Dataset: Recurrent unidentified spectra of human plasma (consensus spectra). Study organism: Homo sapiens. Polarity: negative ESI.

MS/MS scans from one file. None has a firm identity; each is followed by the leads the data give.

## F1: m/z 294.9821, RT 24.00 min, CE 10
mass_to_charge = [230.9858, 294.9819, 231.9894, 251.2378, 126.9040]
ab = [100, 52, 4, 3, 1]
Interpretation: Reads as inorganic or metal-containing ion. Estimated probability 0.80.

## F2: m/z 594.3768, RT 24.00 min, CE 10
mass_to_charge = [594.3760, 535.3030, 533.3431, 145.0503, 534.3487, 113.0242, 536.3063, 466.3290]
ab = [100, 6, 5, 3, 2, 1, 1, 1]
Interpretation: Ion formula probably C29H57NO9P-. Estimated probability 0.82.
Annotated peaks: 113.0242: C5H5O3-; 145.0503: C6H9O4-; 466.3290: C23H49NO6P-; 535.3030: C26H48O9P-; 594.3760: C29H57NO9P- (precursor)

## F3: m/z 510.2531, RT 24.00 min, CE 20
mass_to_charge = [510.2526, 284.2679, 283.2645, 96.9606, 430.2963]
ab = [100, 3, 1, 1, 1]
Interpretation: Ion formula probably C26H40NO7S-. This scan alone may not settle the call. Estimated probability 0.76.
Annotated peaks: 96.9606: HO4S-; 283.2645: C18H35O2-; 430.2963: C26H40NO4-; 510.2526: C26H40NO7S- (precursor)

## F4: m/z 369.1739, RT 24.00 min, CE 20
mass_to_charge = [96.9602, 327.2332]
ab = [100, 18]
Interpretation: [M-H]- of C19H30O5S; best candidate, uncertain: epiandrosterone sulfate, CC12CCC3C(CCC4CC(OS(=O)(=O)O)CCC43C)C1CCC2=O. Estimated probability 0.55.
Possible structures for C19H30O5S [M-H]- (probability): epiandrosterone sulfate, CC12CCC3C(CCC4CC(OS(=O)(=O)O)CCC43C)C1CCC2=O, p=55%; 5alpha-dihydrotestosterone sulfate, CC12CCC(=O)CC1CCC1C2CCC2(C)C(OS(=O)(=O)O)CCC12, p=3%; none of these, p=42%
Annotated peaks: 96.9602: HO4S-

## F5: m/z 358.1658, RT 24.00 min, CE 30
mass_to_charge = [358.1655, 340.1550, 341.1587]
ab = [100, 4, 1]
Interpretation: Ion C20H24NO5-, likely [M-H]- of C20H25NO5; structure open. Estimated probability 0.81.
Annotated peaks: 340.1550: C20H22NO4-; 358.1655: C20H24NO5- (precursor)

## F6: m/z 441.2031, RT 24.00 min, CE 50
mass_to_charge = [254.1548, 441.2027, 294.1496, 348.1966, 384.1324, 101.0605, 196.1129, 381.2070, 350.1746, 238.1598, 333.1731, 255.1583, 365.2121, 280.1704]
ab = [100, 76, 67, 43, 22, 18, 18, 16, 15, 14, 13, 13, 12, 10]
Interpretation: Candidate ion formulas, none certain: C24H29N2O6- 0.81. If right, neutral C24H30N2O6, [M-H]-. Under C24H29N2O6-: peaks explained: 350.1746 C22H24NO3-, 348.1966 C23H26NO2-, 294.1496 C19H20NO2-, 280.1704 C19H22NO-, 254.1548 C17H20NO-, 238.1598 C17H20N-, 196.1129 C14H14N-, 101.0605 C5H9O2-.

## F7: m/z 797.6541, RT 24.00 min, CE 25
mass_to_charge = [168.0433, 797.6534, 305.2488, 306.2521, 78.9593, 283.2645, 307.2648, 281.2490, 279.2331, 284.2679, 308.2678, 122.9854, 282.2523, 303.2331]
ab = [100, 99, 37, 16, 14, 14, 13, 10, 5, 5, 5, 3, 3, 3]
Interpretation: Probably SM 41:2;O2, C46H91N2O6P, as [M-H]-. Estimated probability 0.87.
Annotated peaks: 78.9593: O3P-; 168.0433: C4H11NO4P-; 279.2331: C18H31O2-; 281.2490: C18H33O2-; 283.2645: C18H35O2-; 305.2488: C20H33O2-; 307.2648: C20H35O2-; 797.6534: C46H90N2O6P- (precursor)

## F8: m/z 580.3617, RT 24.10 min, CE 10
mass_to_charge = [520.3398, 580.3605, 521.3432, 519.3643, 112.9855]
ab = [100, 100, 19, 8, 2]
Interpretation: Ion formula probably C28H55NO9P-. Estimated probability 0.76.
Annotated peaks: 520.3398: C26H51NO7P-; 580.3605: C28H55NO9P- (precursor)
